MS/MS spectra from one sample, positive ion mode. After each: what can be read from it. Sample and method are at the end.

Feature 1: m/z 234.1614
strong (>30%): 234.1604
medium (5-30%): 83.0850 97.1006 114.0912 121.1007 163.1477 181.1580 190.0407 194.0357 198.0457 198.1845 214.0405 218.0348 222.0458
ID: Tentative composition C12H25ClNO+. Retention 8.8 min.

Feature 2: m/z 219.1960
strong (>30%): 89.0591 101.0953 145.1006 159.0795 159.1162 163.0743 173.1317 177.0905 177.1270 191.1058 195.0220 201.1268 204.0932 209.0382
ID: Tentative composition C12H27O3+. A better scan would help confirm this. Retention 9.0 min.

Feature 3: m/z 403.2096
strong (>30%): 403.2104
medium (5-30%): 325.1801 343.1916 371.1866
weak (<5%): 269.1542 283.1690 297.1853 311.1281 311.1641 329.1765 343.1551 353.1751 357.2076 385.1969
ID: Composition C23H31O6+; not identified further. A better scan would help confirm this. Retention 9.0 min.

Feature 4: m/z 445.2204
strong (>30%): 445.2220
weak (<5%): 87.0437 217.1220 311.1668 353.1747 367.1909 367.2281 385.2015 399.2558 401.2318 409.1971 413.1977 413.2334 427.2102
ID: Tentative composition C25H33O7+. Retention 9.1 min.

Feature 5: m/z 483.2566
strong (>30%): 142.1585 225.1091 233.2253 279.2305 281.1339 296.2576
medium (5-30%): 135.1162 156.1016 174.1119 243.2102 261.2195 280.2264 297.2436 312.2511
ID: Composition C23H40NaO9+; not identified further. A better scan would help confirm this. Retention 9.1 min.

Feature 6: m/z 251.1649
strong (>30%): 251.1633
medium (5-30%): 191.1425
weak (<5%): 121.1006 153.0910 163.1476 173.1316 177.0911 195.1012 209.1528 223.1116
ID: Likely formula C15H22O3 ([M+H]+, ion C15H23O3+). Retention 9.1 min.
Fragment ions: 251.1633 = precursor; 209.1528 = C13H21O2+ (C2H2O lost); 195.1012 = C11H15O3+ (C4H8 lost); 191.1425 = C13H19O+ (C2H4O2 lost); 177.0911 = C11H13O2+ (C4H10O lost); 173.1316 = C13H17+ (C2H6O3 lost); 163.1476 = C12H19+ (C3H4O3 lost); 153.0910 = C9H13O2+ (C6H10O lost); 121.1006 = C9H13+

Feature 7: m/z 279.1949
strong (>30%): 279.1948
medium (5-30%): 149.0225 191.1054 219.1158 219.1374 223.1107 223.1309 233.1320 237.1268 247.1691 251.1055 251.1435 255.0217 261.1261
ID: Composition C17H27O3+; not identified further. A better scan would help confirm this. Retention 9.1 min.

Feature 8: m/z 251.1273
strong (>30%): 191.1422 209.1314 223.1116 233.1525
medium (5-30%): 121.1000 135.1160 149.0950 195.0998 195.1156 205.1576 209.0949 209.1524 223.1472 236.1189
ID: Composition C14H19O4+; not identified further. A better scan would help confirm this. Retention 9.1 min.

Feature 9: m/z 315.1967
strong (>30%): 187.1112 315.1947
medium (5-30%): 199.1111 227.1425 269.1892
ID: Tentatively CC(C)c1ccc2c(c1)C(=O)CC1C(C)(C(=O)O)CCCC21C (C20H26O3, [M+H]+). Likely class: Prenol lipids. Retention 9.2 min.
Fragment ions: 315.1947 = precursor; 269.1892 = C19H25O+ (CH2O2 lost); 227.1425 = C16H19O+ (C4H8O2 lost); 199.1111 = C14H15O+; 187.1112 = C13H15O+
Candidates for C20H26O3 [M+H]+, with the chance of each: 0.54 CC(C)c1ccc2c(c1)C(=O)CC1C(C)(C(=O)O)CCCC21C; 0.08 CC(C)c1ccc2c(c1)C(=O)CC1(C)C(C(=O)O)CCCC21C; 0.07 CC(C)c1ccc2c(c1)C(=O)CC1C(C)(C)CCCC21C(=O)O; 0.06 CC(C)c1ccc2c(c1)CC(=O)C1C(C)(C(=O)O)CCCC21C; 0.25 other

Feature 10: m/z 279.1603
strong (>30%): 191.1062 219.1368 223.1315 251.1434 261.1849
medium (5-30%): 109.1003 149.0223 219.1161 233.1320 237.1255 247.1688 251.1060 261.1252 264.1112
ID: Tentative composition C16H23O4+. Retention 9.2 min.

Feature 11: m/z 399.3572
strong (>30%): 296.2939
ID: Tentatively pendecamaine, CCCCCCCCCCCCCCCC(=O)NCCC[N+](C)(C)CC(=O)[O-] or a related isomer (C23H46N2O3, [M+H]+). Likely class: Carboxylic acids and derivatives. Retention 9.2 min.
Fragment ions: 296.2939 = C19H38NO+
Candidates for C23H46N2O3 [M+H]+, with the chance of each: 0.62 pendecamaine, CCCCCCCCCCCCCCCC(=O)NCCC[N+](C)(C)CC(=O)[O-]; 0.38 other

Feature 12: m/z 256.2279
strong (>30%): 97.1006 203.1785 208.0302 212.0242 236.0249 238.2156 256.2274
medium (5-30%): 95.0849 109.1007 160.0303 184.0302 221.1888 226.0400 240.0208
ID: Tentative composition C15H30NO2+. Retention 9.3 min.
Fragment ions: 256.2274 = precursor; 238.2156 = C15H28NO+ (H2O lost); 221.1888 = C15H25O+ (H2O + NH3 lost); 203.1785 = C15H23+ (2 H2O + NH3 lost); 109.1007 = C8H13+; 97.1006 = C7H13+; 95.0849 = C7H11+

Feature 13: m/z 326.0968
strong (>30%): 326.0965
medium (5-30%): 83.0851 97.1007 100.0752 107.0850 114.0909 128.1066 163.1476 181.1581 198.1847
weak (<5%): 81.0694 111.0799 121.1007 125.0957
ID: Small ions: 128.1066 C7H14NO+, 125.0957 C8H13O+, 121.1007 C9H13+, 114.0909 C6H12NO+, 111.0799 C7H11O+, 107.0850 C8H11+, 100.0752 C5H10NO+, 97.1007 C7H13+, 83.0851 C6H11+, 81.0694 C6H9+. Retention 9.3 min.

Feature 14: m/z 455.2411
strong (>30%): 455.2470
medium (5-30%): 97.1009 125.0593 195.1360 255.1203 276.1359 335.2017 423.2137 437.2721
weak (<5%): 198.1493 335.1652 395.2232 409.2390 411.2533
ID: Mass differences fit CH4O to 423.2137. Small ions: 125.0593 C7H9O2+, 97.1009 C7H13+. Retention 9.4 min.

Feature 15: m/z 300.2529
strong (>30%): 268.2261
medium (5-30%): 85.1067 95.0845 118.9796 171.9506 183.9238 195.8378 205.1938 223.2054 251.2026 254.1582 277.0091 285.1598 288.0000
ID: Tentative composition C17H34NO3+. Retention 9.4 min.
Fragment ions: 268.2261 = C16H30NO2+ (CH4O lost); 223.2054 = C15H27O+ (C2H7NO2 lost); 205.1938 = C15H25+ (C2H9NO3 lost); 95.0845 = C7H11+

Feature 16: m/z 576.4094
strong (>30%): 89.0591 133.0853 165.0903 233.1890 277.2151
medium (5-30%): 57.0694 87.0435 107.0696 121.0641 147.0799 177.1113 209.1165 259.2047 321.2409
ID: Tentatively Anapoe-X-114, CC(C)(C)CC(C)(C)c1ccc(OCCOCCOCCOCCOCCOCCOCCOCCO)cc1 (C30H54O9, [M+NH4]+). Retention 9.6 min.
Fragment ions: 277.2151 = C18H29O2+; 259.2047 = C18H27O+; 233.1890 = C16H25O+; 209.1165 = C12H17O3+; 177.1113 = C8H17O4+; 165.0903 = C10H13O2+; 147.0799 = C10H11O+; 133.0853 = C6H13O3+; 121.0641 = C8H9O+; 107.0696 = C4H11O3+; 89.0591 = C4H9O2+; 87.0435 = C4H7O2+; 57.0694 = C4H9+
Candidates for C30H54O9 [M+NH4]+, with the chance of each: 0.53 Anapoe-X-114, CC(C)(C)CC(C)(C)c1ccc(OCCOCCOCCOCCOCCOCCOCCOCCO)cc1; 0.11 CCCCCCCCc1ccc(OCCOCCOCCOCCOCCOCCOCCOCCO)cc1; 0.36 other

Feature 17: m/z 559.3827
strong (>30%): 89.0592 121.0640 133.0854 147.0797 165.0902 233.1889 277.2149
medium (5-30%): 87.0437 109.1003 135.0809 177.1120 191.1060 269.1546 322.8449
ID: Tentatively Anapoe-X-114, CC(C)(C)CC(C)(C)c1ccc(OCCOCCOCCOCCOCCOCCOCCOCCO)cc1 or a related isomer (C30H54O9, [M+H]+). Likely class: Benzene and substituted derivatives. Retention 9.6 min.
Fragment ions: 277.2149 = C18H29O2+; 233.1889 = C16H25O+; 191.1060 = C12H15O2+; 177.1120 = C8H17O4+; 165.0902 = C10H13O2+; 147.0797 = C10H11O+; 135.0809 = C9H11O+; 133.0854 = C6H13O3+; 121.0640 = C8H9O+; 109.1003 = C8H13+; 89.0592 = C4H9O2+; 87.0437 = C4H7O2+
Candidates for C30H54O9 [M+H]+, with the chance of each: 0.41 Anapoe-X-114, CC(C)(C)CC(C)(C)c1ccc(OCCOCCOCCOCCOCCOCCOCCOCCO)cc1; 0.59 other

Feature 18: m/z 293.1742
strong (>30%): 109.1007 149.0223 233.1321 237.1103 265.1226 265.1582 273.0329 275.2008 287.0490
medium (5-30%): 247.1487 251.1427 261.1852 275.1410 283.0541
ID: Composition C17H25O4+; not identified further. Retention 9.6 min.

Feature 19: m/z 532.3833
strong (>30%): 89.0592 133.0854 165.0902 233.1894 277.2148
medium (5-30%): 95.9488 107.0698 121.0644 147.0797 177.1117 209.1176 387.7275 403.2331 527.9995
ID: Likely CC(C)(C)CC(C)(C)c1ccc(OCCOCCOCCOCCOCCOCCOCCO)cc1 (C28H50O8, [M+NH4]+). Likely class: Benzene and substituted derivatives. Retention 9.6 min.
Fragment ions: 277.2148 = C18H29O2+ (*CCOCCOc1ccc(C(C)(C)CC(C)(C)C)cc1); 233.1894 = C16H25O+ (*CCOc1ccc(C(C)(C)CC(C)(C)C)cc1); 165.0902 = C10H13O2+; 147.0797 = C10H11O+; 121.0644 = C8H9O+; 107.0698 = C4H11O3+ (*OCCOCCO)
Candidates for C28H50O8 [M+NH4]+, with the chance of each: 0.72 CC(C)(C)CC(C)(C)c1ccc(OCCOCCOCCOCCOCCOCCOCCO)cc1; 0.28 other

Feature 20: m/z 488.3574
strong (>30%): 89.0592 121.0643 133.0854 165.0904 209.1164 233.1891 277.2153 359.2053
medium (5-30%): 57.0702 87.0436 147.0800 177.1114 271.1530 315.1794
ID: Likely CC(C)(C)CC(C)(C)c1ccc(OCCOCCOCCOCCOCCOCCO)cc1 (C26H46O7, [M+NH4]+). Likely class: Benzene and substituted derivatives. Retention 9.6 min.
Fragment ions: 359.2053 = C18H31O7+ (*c1ccc(OCCOCCOCCOCCOCCOCCO)cc1); 315.1794 = C16H27O6+; 271.1530 = C14H23O5+; 233.1891 = C16H25O+ (*CCOc1ccc(C(C)(C)CC(C)(C)C)cc1); 209.1164 = C12H17O3+; 165.0904 = C10H13O2+; 147.0800 = C10H11O+; 121.0643 = C8H9O+; 87.0436 = C4H7O2+; 57.0702 = C4H9+ (*C(C)(C)C)
Candidates for C26H46O7 [M+NH4]+, with the chance of each: 0.71 CC(C)(C)CC(C)(C)c1ccc(OCCOCCOCCOCCOCCOCCO)cc1; 0.29 other

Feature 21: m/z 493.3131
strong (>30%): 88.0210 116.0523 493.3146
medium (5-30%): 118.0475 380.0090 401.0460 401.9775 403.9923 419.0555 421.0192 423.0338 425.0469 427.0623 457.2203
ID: Composition C26H46NaO7+; not identified further. Another ion of the same compound would help confirm this. Retention 9.6 min.

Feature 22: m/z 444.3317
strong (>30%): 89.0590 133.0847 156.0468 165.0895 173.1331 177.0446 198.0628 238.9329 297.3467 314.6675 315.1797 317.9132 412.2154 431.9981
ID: Tentative composition C24H46NO6+. Retention 9.6 min.

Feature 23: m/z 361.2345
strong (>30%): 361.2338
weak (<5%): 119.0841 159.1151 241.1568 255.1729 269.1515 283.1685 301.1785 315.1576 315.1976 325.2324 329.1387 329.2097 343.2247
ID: Tentative composition C20H34NaO4+. Retention 9.7 min.

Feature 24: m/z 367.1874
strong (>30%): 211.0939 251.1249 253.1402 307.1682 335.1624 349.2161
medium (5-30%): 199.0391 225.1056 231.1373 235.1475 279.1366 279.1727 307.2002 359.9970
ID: Tentative composition C21H28NaO4+. Retention 9.7 min.
Fragment ions: 307.1682 = C21H23O2+ (H5NaO2 lost); 279.1727 = C20H23O+ (CH5NaO3 lost); 279.1366 = C19H19O2+ (C2H9NaO2 lost); 253.1402 = C12H22NaO4+; 251.1249 = C12H20NaO4+; 235.1475 = C18H19+; 231.1373 = C15H19O2+; 211.0939 = C9H16NaO4+; 199.0391 = C12H7O3+

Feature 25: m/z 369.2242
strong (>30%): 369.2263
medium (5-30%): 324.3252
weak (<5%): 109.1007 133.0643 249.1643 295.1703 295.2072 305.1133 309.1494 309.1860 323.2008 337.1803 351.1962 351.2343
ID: Small ions: 109.1007 C8H13+. Retention 9.7 min.

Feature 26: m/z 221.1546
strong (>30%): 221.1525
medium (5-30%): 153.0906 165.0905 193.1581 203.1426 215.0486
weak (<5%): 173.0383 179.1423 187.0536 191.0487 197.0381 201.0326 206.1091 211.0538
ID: No annotation. Retention 9.7 min.

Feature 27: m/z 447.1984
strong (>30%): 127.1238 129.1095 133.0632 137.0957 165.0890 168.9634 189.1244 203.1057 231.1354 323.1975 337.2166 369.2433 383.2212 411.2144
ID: Tentative composition C22H32NaO8+. A better scan would help confirm this. Retention 9.7 min.

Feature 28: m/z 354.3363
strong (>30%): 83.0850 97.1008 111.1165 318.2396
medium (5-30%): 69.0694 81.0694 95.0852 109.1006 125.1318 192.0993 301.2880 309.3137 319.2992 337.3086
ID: Composition C22H44NO2+; not identified further. Retention 9.7 min.
Fragment ions: 337.3086 = C22H41O2+ (NH3 lost); 319.2992 = C22H39O+ (H2O + NH3 lost); 309.3137 = C21H41O+ (CH3NO lost); 301.2880 = C22H37+ (2 H2O + NH3 lost); 125.1318 = C9H17+; 111.1165 = C8H15+; 109.1006 = C8H13+; 97.1008 = C7H13+; 95.0852 = C7H11+; 83.0850 = C6H11+; 81.0694 = C6H9+; 69.0694 = C5H9+

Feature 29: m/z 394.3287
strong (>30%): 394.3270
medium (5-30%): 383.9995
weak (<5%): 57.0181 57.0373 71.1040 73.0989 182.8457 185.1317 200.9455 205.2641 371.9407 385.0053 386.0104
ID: Composition C22H45NNaO3+; not identified further. Another ion of the same compound would help confirm this. Retention 9.7 min.

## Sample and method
Source given for the study: environmental samples
Mass spectrometer: Q Exactive
Setting: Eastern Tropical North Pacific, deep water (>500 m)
Material: deep seawater dissolved organic matter
Data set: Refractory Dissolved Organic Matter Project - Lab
